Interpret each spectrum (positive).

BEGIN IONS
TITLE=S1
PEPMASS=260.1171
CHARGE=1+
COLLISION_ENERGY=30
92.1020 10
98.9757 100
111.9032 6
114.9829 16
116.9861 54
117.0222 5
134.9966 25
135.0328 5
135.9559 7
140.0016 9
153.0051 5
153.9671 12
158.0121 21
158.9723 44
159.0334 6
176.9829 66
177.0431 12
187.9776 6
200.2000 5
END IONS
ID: Reads as calcium adduct ion (CaC10H22NO4+). Confidence 0.93. The spectrum may be mixed. Eluted at 267 s.

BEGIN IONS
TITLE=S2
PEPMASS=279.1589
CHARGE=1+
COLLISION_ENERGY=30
57.0708 9 C4H9+
71.0863 4
98.9758 21
116.9861 12
134.9964 5
149.0233 100 C8H5O3+
153.9675 4
158.9727 4
167.0338 3
176.9832 10
177.0427 7
195.9915 2
END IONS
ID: [M+H]+ of C16H22O4; best candidate, uncertain: MEHP, CCCCC(CC)COC(=O)c1ccccc1C(=O)O. Likely class: Benzene and substituted derivatives. Confidence 0.55. Eluted at 268 s.
Chance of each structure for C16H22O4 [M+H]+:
- MEHP, CCCCC(CC)COC(=O)c1ccccc1C(=O)O, p=55%
- Dibutyl phthalate, CCCCOC(=O)c1ccccc1C(=O)OCCCC, p=8%
- Octyl hydrogen phthalate, CCCCCCCCOC(=O)c1ccccc1C(=O)O, p=6%
- Diisobutyl phthalate, CC(C)COC(=O)c1ccccc1C(=O)OCC(C)C, p=4%
- none of these, p=27%

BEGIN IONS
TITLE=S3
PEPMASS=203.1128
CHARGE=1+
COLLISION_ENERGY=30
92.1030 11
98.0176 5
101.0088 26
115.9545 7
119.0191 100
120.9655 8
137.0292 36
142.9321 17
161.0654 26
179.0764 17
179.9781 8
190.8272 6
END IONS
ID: Reads as magnesium adduct ion (MgC8H19O4+). Confidence 0.80. Eluted at 268 s.

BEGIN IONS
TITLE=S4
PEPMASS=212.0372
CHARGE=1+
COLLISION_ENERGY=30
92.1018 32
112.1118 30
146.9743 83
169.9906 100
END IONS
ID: Reads as iron adduct ion (FeC8H14NO2+). This scan alone may not settle the call. Confidence 0.70. Eluted at 268 s.

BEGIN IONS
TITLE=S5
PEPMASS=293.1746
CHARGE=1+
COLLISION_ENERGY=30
63.9881 23
64.9353 22
101.0603 28 C5H9O2+
149.0234 30 C8H5O3+
293.1750 100 C17H25O4+ (precursor)
END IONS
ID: Ion formula probably C17H25O4+. Likely class: Benzene and substituted derivatives. Confidence 0.81. Eluted at 268 s.
Chance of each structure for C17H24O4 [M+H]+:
- monoisononyl phthalate, CC(C)CCCCCCOC(=O)c1ccccc1C(=O)O, p=14%
- 2-(3-methyloctan-4-yloxycarbonyl)benzoic acid, CCCCC(OC(=O)c1ccccc1C(=O)O)C(C)CC, p=3%
- none of these, p=83%

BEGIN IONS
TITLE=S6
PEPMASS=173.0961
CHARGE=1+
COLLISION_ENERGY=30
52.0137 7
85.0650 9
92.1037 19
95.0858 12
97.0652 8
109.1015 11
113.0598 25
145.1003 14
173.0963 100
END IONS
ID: Ion formula probably C12H13O+. This scan alone may not settle the call. The spectrum may be mixed. Eluted at 269 s.

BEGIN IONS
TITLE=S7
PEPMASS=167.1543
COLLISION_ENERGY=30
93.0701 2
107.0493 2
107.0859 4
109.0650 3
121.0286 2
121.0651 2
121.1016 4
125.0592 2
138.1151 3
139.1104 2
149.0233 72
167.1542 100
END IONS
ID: Ion formula probably C10H19N2+. This spectrum alone may not be enough to confirm it. The spectrum may be mixed. Eluted at 269 s.

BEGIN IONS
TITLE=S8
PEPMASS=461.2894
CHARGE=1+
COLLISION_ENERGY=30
59.0612 21
72.0548 10
92.1031 21
125.8411 9
135.0804 80 C9H11O+
209.1169 100 C12H17O3+
251.1646 22 C15H23O3+
END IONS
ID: [M+H]+ of C27H40O6; best candidate, uncertain: CC(C)OCC(O)COc1ccc(C(C)(C)c2ccc(OCC(O)COC(C)C)cc2)cc1. Likely class: Benzene and substituted derivatives. Confidence 0.60. Eluted at 270 s.
Chance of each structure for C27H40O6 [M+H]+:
- CC(C)OCC(O)COc1ccc(C(C)(C)c2ccc(OCC(O)COC(C)C)cc2)cc1, p=60%
- none of these, p=40%

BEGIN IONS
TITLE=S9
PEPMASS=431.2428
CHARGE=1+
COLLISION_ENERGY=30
57.0077 8
59.0612 18
77.9014 10
92.1055 13
118.1211 8
135.0803 100 C9H11O+
161.0963 26 C11H13O+
191.1067 30 C12H15O2+
209.1166 40
249.2327 9
400.1106 10
409.6975 10
END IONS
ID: Ion formula probably C25H35O6+. Likely class: Benzene and substituted derivatives. This scan alone may not settle the call. Confidence 0.75. Eluted at 270 s.

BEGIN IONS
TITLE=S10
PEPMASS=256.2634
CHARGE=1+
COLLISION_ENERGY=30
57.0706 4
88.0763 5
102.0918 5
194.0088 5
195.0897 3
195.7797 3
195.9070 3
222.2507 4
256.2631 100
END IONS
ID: Composition C16H34NO+; not identified further. Eluted at 271 s.

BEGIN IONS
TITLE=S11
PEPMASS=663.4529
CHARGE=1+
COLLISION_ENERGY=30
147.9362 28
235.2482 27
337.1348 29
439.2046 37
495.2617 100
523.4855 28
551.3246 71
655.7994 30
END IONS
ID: Composition C42H64O4P+; not identified further. This scan alone may not settle the call. Eluted at 271 s.

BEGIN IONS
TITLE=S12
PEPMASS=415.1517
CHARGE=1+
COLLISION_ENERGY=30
59.0611 23
60.0200 19
119.0860 100 C9H11+
155.8443 21
355.0713 22
END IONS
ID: Likely Bisphenol A bis(2,3-dihydroxypropyl) ether, CC(C)(c1ccc(OCC(O)CO)cc1)c1ccc(OCC(O)CO)cc1 (C21H28O6, [M+K]+). Likely class: Benzene and substituted derivatives. Another ion of the same compound would help confirm this. Confidence 0.86. Eluted at 271 s.

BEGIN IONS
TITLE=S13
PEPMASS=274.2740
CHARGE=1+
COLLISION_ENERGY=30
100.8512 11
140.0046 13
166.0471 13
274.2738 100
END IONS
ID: Ion formula probably C16H36NO2+. The spectrum may be mixed. Eluted at 271 s.

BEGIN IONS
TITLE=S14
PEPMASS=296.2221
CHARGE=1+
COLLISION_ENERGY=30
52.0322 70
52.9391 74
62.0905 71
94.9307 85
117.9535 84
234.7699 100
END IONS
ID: Ion formula probably C17H30NO3+. This scan alone may not settle the call. Much of the strong signal is not assigned to this ion. The spectrum may be mixed. Eluted at 271 s.

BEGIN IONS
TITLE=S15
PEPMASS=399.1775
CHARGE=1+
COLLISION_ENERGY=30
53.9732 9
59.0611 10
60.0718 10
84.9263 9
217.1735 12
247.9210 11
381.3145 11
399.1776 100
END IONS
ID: Ion formula probably C21H28NaO6+. Another ion of the same compound would help confirm this. Eluted at 272 s.

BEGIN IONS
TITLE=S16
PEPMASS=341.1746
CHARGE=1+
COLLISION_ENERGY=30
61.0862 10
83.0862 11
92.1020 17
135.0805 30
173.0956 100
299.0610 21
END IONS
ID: Ion formula probably C21H25O4+. This scan alone may not settle the call. The spectrum may be mixed. Eluted at 272 s.

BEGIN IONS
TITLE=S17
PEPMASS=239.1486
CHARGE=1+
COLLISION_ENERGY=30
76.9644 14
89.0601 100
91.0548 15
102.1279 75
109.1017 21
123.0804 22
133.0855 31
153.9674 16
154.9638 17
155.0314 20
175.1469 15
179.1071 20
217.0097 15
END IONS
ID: [M+H]+ of C10H22O6; best candidate, uncertain: pentaethylene glycol, OCCOCCOCCOCCOCCO. The spectrum may be mixed. Eluted at 272 s.

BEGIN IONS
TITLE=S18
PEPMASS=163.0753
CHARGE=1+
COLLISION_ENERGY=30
53.0028 4
61.0291 20 C2H5O2+
79.0548 7 C6H7+ loss of C4H4O2
92.0996 6
92.1044 11
105.0339 100 C7H5O+ loss of C3H6O
107.0857 10 C8H11+ loss of C2O2
121.1010 5
163.0747 43 C10H11O2+ (precursor)
END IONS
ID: [M+H]+ of C10H10O2; best candidate, uncertain: Allyl benzoate, C=CCOC(=O)c1ccccc1. Confidence 0.60. The spectrum may be mixed. Eluted at 272 s.
Chance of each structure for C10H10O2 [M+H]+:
- Allyl benzoate, C=CCOC(=O)c1ccccc1, p=60%
- Benzoylacetone, CC(=O)CC(=O)c1ccccc1, p=4%
- none of these, p=36%

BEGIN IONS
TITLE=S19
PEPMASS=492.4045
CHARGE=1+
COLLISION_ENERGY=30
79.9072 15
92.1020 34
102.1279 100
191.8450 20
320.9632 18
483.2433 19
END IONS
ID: Ion formula probably C30H54NO4+. Much of the strong signal is not assigned to this ion. Eluted at 272 s.

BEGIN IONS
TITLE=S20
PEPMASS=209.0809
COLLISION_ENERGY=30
107.0494 7 C7H7O+
135.0804 100 C9H11O+ loss of C2H2O3
149.0233 30 C8H5O3+ loss of C3H8O
END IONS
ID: C11H13O4+; most likely C11H12O4 as [M+H]+. No structure assigned. Confidence 0.79. The spectrum may be mixed. Eluted at 273 s.

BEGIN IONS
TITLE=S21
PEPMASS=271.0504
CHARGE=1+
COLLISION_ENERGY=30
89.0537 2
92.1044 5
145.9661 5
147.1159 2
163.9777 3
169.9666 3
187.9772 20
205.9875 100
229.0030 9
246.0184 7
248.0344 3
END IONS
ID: Reads as inorganic or metal-containing ion. Confidence 0.80. Eluted at 273 s.

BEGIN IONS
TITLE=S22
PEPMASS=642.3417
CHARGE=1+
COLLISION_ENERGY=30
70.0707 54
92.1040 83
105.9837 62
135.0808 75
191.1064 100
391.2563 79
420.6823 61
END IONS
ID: Ion formula probably C39H48NO7+. Much of the strong signal is not assigned to this ion. Eluted at 274 s.

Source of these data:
Organism: Homo sapiens
Acquired on: Thermo Q Exactive Orbitrap
Study design: Human CD34+ derived erythroid cells were CRISPR edited to delete GLUT1 (SLC2A1) or given a non-targeting guide, then differentiated into reticulocytes. Metabolomics and lipidomics were run to find metabolic changes from GLUT1 absence.
Material: cultured CD34+-derived reticulocytes
Extract: MeOH:MeCN:H2O (5:3:2)
Method: lipidomics, positive mode
Project: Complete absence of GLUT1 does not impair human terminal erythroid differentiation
